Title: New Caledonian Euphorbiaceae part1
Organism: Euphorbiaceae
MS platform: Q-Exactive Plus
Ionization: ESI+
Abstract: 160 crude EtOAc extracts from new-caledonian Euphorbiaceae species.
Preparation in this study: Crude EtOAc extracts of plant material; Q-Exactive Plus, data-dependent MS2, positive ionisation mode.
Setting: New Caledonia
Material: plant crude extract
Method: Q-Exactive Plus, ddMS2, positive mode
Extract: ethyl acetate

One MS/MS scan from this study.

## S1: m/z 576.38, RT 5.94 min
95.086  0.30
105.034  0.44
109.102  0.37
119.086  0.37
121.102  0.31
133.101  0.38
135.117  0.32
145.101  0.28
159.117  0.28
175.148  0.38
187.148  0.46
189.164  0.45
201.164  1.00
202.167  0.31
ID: Low-mass fragments fit 159.117 C12H15+, 145.101 C11H13+, 119.086 C9H11+, 109.102 C8H13+, 95.086 C7H11+.
